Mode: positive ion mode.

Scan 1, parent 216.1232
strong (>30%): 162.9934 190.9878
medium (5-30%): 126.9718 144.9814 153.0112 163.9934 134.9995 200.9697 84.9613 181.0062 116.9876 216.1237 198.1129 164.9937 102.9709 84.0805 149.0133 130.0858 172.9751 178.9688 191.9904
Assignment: The ion is C10H18NO4+. This scan alone may not settle the call. Much of the strong signal is not assigned to this ion. Elutes at 13 s.

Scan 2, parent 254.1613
strong (>30%): 195.1131 [C10H15N2O2+]
medium (5-30%): 167.1182 [C9H15N2O+] 197.1280 [C10H17N2O2+] 125.0714 [C6H9N2O+] 169.1332 [C9H17N2O+] 98.0600 [C5H8NO+] 196.1162 254.1610 [C11H20N5O2+ precursor] 152.1072 [C9H14NO+] 110.0716 [C5H8N3+]
Assignment: [M+H]+ of C11H19N5O2; a weak lead is Verpacamide A, NC(N)=NCCCC1NC(=O)C2CCCN2C1=O or something close to it. Elutes at 27 s.
Ranked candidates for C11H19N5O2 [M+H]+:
Verpacamide A, NC(N)=NCCCC1NC(=O)C2CCCN2C1=O 62%
not listed 38%

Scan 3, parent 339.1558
strong (>30%): 160.0754 [C10H10NO+] 140.0701 [C7H10NO2+] 255.1135 [C15H15N2O2+] 303.1341 [C16H19N2O4+]
medium (5-30%): 158.0798 [C7H12NO3+] 132.0808 [C9H10N+] 267.1159 321.1475 [C16H21N2O5+] 153.0782 256.1153 285.1200 177.1017 [C10H13N2O+] 161.0774 187.0859 [C11H11N2O+] 132.0457 [C8H6NO+] 110.0696 227.1045 339.1536 [C16H23N2O6+ precursor] 116.0717 [C5H10NO2+] 122.0602 [C7H8NO+] 120.0824
weak (<5%): 249.0849 [C12H13N2O4+] 304.1401 171.0896 118.0649 [C8H8N+]
Assignment: C16H23N2O6+; most likely C16H22N2O6 as [M+H]+. No structure assigned. Likely class: Indoles and derivatives. This scan alone may not settle the call. Elutes at 39 s.
Ranked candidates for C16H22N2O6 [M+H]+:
Desoxyfructo-serotonin, O=C(CNCCc1c[nH]c2ccc(O)cc12)C(O)C(O)C(O)CO 9%
O=C(NCCc1c[nH]c2ccc(O)cc12)C(O)CC(O)C(O)CO (in silico) 4%
not listed 87%

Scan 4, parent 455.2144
strong (>30%): 147.0439 [C9H7O2+] 455.2134 [C20H31N4O8+ precursor] 227.1028 [C10H15N2O4+]
medium (5-30%): 116.0709 [C5H10NO2+] 293.1606 [C14H21N4O3+] 276.1353 [C14H18N3O3+] 275.1504 [C14H19N4O2+] 437.2042 [C20H29N4O7+] 148.0474 216.1015 [C13H14NO2+] 181.0976 [C9H13N2O2+] 259.1079 [C14H15N2O3+] 147.1229 [C5H15N4O+] 209.0927 [C10H13N2O3+]
weak (<5%): 435.1874 228.1064 129.1120 [C5H13N4+]
Assignment: C20H31N4O8+; most likely C20H30N4O8 as [M+H]+. No structure assigned. This scan alone may not settle the call. Elutes at 39 s.

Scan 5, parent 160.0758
strong (>30%): 132.0438 [C8H6NO+] 115.0542 [C9H7+] 117.0575 132.0806 [C9H10N+] 142.0660 [C10H8N+] 160.0753 [C10H10NO+ precursor]
medium (5-30%): 140.0502 118.0632 104.0490 [C7H6N+] 116.0527 130.0644 [C9H8N+] 91.0544 [C7H7+] 105.0695 [C8H9+] 105.0439 95.0510 133.0477 119.0703 131.0740
weak (<5%): 141.0540 133.0868 145.0488
Assignment: C10H10NO+; most likely C10H9NO as [M+H]+. No structure assigned. Elutes at 40 s.

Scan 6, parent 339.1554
strong (>30%): 160.0757 [C10H10NO+] 140.0703 [C7H10NO2+] 255.1125 [C15H15N2O2+] 303.1357 [C16H19N2O4+]
medium (5-30%): 158.0824 [C7H12NO3+] 177.1040 132.0807 [C9H10N+] 120.0786 153.0783 187.0853 [C11H11N2O+] 132.0445 [C8H6NO+] 321.1450 [C16H21N2O5+] 285.1230 [C16H17N2O3+] 122.0593 [C7H8NO+] 339.1563 [C16H23N2O6+ precursor] 110.0718 256.1164 161.0775 130.0630 141.0733 267.1102 111.0448 [C6H7O2+] 189.1004 186.0798 116.0695 [C5H10NO2+] 161.1093
weak (<5%): 171.0896 322.1454
Assignment: C16H23N2O6+; most likely C16H22N2O6 as [M+H]+. No structure assigned. Likely class: Indoles and derivatives. This scan alone may not settle the call. Elutes at 40 s.
Ranked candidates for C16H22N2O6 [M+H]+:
Desoxyfructo-serotonin, O=C(CNCCc1c[nH]c2ccc(O)cc12)C(O)C(O)C(O)CO 9%
O=C(NCCc1c[nH]c2ccc(O)cc12)C(O)CC(O)C(O)CO (in silico) 4%
not listed 87%

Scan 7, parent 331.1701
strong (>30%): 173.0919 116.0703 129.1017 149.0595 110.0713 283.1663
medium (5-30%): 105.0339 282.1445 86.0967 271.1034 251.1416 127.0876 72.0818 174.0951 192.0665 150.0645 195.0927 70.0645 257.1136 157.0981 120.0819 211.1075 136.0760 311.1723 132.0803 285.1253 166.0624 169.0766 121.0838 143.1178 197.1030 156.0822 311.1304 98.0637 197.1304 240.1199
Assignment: Mass differences fit CH4S to 283.1663. Fragments with one fitting formula: 116.0703 C5H10NO2+, 86.0967 C5H12N+, 72.0818 C4H10N+, 70.0645 C4H8N+. Often a marker: 86.0967 (leucine or isoleucine immonium); isomers are possible. Elutes at 44 s.

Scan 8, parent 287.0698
strong (>30%): 183.1126 [C9H15N2O2+] 138.0366 [C7H8NS+] 184.0436 [C8H10NO2S+]
medium (5-30%): 84.0453 [C4H6NO+] 259.0737 [C10H15N2O4S+] 128.0699 [C6H10NO2+] 72.0813 [C4H10N+] 105.0694 [C8H9+] 124.0766 [C7H10NO+] 138.0901 [C8H12NO+] 154.0854 [C8H12NO2+] 126.0538 [C6H8NO2+] 126.0373 [C6H8NS+] 241.0644 [C10H13N2O3S+] 229.0611 156.0492 [C7H10NOS+] 184.1137 142.0872 [C7H12NO2+] 270.1320 112.0854 198.1112 155.1180 [C8H15N2O+] 209.1277 195.0582 [C9H11N2OS+] 129.1014 98.0602 [C5H8NO+] 140.0708 [C7H10NO2+] 114.0568 139.0384 196.1067 260.1153 200.0912 [C9H14NO4+] 110.0709 242.0768 175.1181 95.0591 [C5H7N2+]
Assignment: Ion formula probably C11H15N2O5S+. Elutes at 45 s.

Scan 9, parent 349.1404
strong (>30%): 130.0647 [C9H8N+] 331.1287 [C17H19N2O5+] 144.0804 [C10H10N+] 170.0600 [C11H8NO+] 210.0918 [C14H12NO+]
medium (5-30%): 276.1224 [C15H18NO4+] 267.1313 [C13H19N2O4+] 221.1290 [C12H17N2O2+] 132.1016 [C6H14NO2+] 258.1115 [C15H16NO3+] 173.1275 86.0971 [C5H12N+] 349.1397 [C17H21N2O6+ precursor] 195.0931 [C13H11N2+] 108.0422 219.1354 138.0549 [C7H8NO2+] 129.0655 [C5H9N2O2+] 188.0694 [C11H10NO2+] 258.1449 146.0613 [C9H8NO+] 156.0663 [C7H10NO3+] 186.0782 172.0750 [C11H10NO+] 110.0709 145.0628 143.1177 [C7H15N2O+] 171.0705 288.1300 240.1056 116.0711 [C5H10NO2+] 347.1509 168.0798 [C12H10N+] 201.1218 [C9H17N2O3+] 332.1311 117.0656 [C4H9N2O2+]
Assignment: C17H21N2O6+; most likely C17H20N2O6 as [M+H]+. No structure assigned. Elutes at 46 s.

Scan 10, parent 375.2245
strong (>30%): 129.1007 [C6H13N2O+] 86.0973 [C5H12N+] 157.0970 [C7H13N2O2+]
medium (5-30%): 72.0812 [C4H10N+] 130.0495 [C5H8NO3+] 147.0775 [C5H11N2O3+] 219.1348 [C9H19N2O4+] 132.1019 [C6H14NO2+] 201.1241 [C9H17N2O3+] 110.0710 [C5H8N3+] 173.1293 [C8H17N2O2+] 84.0453 [C4H6NO+] 143.1182 [C7H15N2O+] 129.0665 [C5H9N2O2+] 116.0722 [C5H10NO2+] 141.0662 [C6H9N2O2+] 169.0612 [C7H9N2O3+] 120.0644 180.0300 [C8H6NO4+] 152.0343 [C7H6NO3+] 145.0594 [C5H9N2O3+] 240.1341 [C11H18N3O3+] 130.1031 183.1134 [C9H15N2O2+] 155.1194 [C8H15N2O+] 155.0462 [C6H7N2O3+] 189.1219 [C8H17N2O3+] 215.1378 [C10H19N2O3+] 84.0786 158.0906 186.0806 172.0692
weak (<5%): 150.0885 159.0789 70.0656 [C4H8N+] 233.1485 [C10H21N2O4+]
Assignment: Ion formula probably C16H31N4O6+. Elutes at 48 s.

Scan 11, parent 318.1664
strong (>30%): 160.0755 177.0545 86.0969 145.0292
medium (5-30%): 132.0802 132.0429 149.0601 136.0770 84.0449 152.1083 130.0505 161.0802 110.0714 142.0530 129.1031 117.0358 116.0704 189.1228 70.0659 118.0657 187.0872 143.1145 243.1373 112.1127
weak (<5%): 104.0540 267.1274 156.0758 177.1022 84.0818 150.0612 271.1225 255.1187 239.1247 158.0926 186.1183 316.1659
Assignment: Fragments with one fitting formula: 152.1083 C9H14NO+, 118.0657 C8H8N+, 116.0704 C5H10NO2+, 112.1127 C7H14N+, 86.0969 C5H12N+, 84.0449 C4H6NO+, 70.0659 C4H8N+. Often a marker: 86.0969 (leucine or isoleucine immonium); isomers are possible. Elutes at 50 s.

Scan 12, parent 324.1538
strong (>30%): 181.0974 [C9H13N2O2+] 130.0657 [C9H8N+] 195.0875 167.0933
medium (5-30%): 70.0658 [C4H8N+] 209.0925 [C10H13N2O3+] 110.0710 [C5H8N3+] 116.0702 [C5H10NO2+] 144.0803 [C10H10N+] 177.0550 [C10H9O3+] 84.0459 [C4H6NO+] 122.0735 178.0573 182.1006 159.0918 [C10H11N2+] 170.0588 [C11H8NO+] 150.0686 145.0306 224.1165 [C14H14N3+] 213.1233 [C10H17N2O3+] 196.0867 [C12H10N3+] 322.1363 166.0612 [C7H8N3O2+] 126.0550 [C6H8NO2+]
weak (<5%): 232.0884 162.0938 181.0685 188.0749 210.1139 [C11H16NO3+] 158.0566 [C5H8N3O3+] 178.0854 [C10H12NO2+] 264.1106
Assignment: Ion formula probably C15H22N3O5+. Elutes at 58 s.
Ranked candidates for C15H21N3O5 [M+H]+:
O=C1CCC(C(=O)N2CCCC2C(=O)N2CCCC2C(=O)O)N1 (in silico) 15%
not listed 85%

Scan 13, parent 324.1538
strong (>30%): 181.0977 [C9H13N2O2+] 130.0660 [C9H8N+] 116.0704 [C5H10NO2+] 209.0938 [C10H13N2O3+]
medium (5-30%): 70.0661 [C4H8N+] 84.0446 [C4H6NO+] 195.0881 167.0926 [C6H15O5+] 177.0551 [C10H9O3+] 110.0717 [C5H8N3+] 122.0705 [C6H8N3+] 159.0933 144.0834 145.0299 [C9H5O2+] 146.0592 [C9H8NO+] 182.0986 170.0569 [C6H8N3O3+] 178.0625 224.1174 [C14H14N3+] 126.0548 [C6H8NO2+] 120.0800 [C8H10N+] 86.1006 107.0515 131.0702 150.0644
weak (<5%): 305.1497 169.0757 [C11H9N2+] 168.1007 [C9H14NO2+] 206.0972 185.1101 129.1021 [C6H13N2O+] 95.0607 [C5H7N2+] 193.1389 156.0569 130.0937
Assignment: Ion formula probably C15H22N3O5+. Elutes at 59 s.
Ranked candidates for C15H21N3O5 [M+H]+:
O=C1CCC(C(=O)N2CCCC2C(=O)N2CCCC2C(=O)O)N1 (in silico) 15%
not listed 85%

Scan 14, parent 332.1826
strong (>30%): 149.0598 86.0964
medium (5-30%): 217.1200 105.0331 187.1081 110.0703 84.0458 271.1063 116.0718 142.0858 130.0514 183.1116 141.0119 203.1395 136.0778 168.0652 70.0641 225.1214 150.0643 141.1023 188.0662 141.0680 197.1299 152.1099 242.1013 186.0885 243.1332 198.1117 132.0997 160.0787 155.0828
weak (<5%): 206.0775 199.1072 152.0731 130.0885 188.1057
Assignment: Fragments with one fitting formula: 116.0718 C5H10NO2+, 86.0964 C5H12N+, 84.0458 C4H6NO+, 70.0641 C4H8N+. Often a marker: 86.0964 (leucine or isoleucine immonium), 84.0458 (glutamate or glutamine fragment); isomers are possible. Tentative formulas, best first: C14H26N3O6+ (93% of fragment height). Elutes at 63 s.

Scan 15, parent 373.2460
strong (>30%): 147.0764 [C5H11N2O3+] 130.0497 [C5H8NO3+] 86.0963 [C5H12N+]
medium (5-30%): 260.1619 199.1810 [C11H23N2O+] 116.0716 [C5H10NO2+] 84.0464 148.0766 [C9H10NO+] 169.1324 [C9H17N2O+] 227.1762 [C12H23N2O2+] 110.0729 127.0859 [C6H11N2O+] 132.1023 [C6H14NO2+] 114.0919 [C6H12NO+]
weak (<5%): 159.0793 197.1273 [C10H17N2O2+] 144.0671 [C6H10NO3+] 243.1284 131.0494 [C9H7O+]
Assignment: [M+H]+ of C17H32N4O5; a weak lead is Ile-Ile-Gln, CCC(C)C(N)C(=O)NC(C(=O)NC(CCC(N)=O)C(=O)O)C(C)CC or something close to it. Likely class: Polypeptides. Elutes at 64 s.
Ranked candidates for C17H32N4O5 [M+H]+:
Leu-Leu-Gln, CC(C)CC(N)C(=O)NC(CC(C)C)C(=O)NC(CCC(N)=O)C(=O)O 12%
Ile-Ile-Gln, CCC(C)C(N)C(=O)NC(C(=O)NC(CCC(N)=O)C(=O)O)C(C)CC 9%
Leu-Ile-Gln, CCC(C)C(NC(=O)C(N)CC(C)C)C(=O)NC(CCC(N)=O)C(=O)O 8%
Ile-Leu-Gln, CCC(C)C(N)C(=O)NC(CC(C)C)C(=O)NC(CCC(N)=O)C(=O)O 7%
not listed 64%

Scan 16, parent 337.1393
strong (>30%): 180.0641 [C9H10NO3+]
medium (5-30%): 146.0591 [C9H8NO+] 188.0703 [C11H10NO2+] 198.0744 [C9H12NO4+] 144.0798 [C10H10N+] 156.0826 158.0791 183.0919 [C12H11N2+] 300.1454 229.0969 [C13H13N2O2+] 110.0711 272.1542 181.0668 184.0775 [C12H10NO+]
weak (<5%): 130.0651 [C9H8N+] 127.0398 [C6H7O3+] 168.0821 [C12H10N+] 228.1059 142.0511 [C6H8NO3+] 132.0806 [C9H10N+] 202.0835 170.0567
Assignment: The ion is C16H21N2O6+. This scan alone may not settle the call. Elutes at 72 s.

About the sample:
Source given for the study: food metagenome
MS platform: maXis
Preparation in this study: Standard global foodomics ethanol extraction; C18 reversed-phase UHPLC; Bruker maXis Impact QTOF, positive polarity LC-MS/MS.
Study design: A survey of commercially available and homemade beverages (beer, wine, spirits, coffee, tea, milk, juices, soda, kombucha) profiled by untargeted LC-MS/MS for a global foodomics reference. Samples are different beverage types without designed replicates or interventions.
Material: berliner weisse beer
Method: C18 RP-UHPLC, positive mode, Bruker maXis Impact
Beverage category: wheat beer
Extract: ethanol extraction
Data set: GFOP beverage
Tags: food, beverage
MassIVE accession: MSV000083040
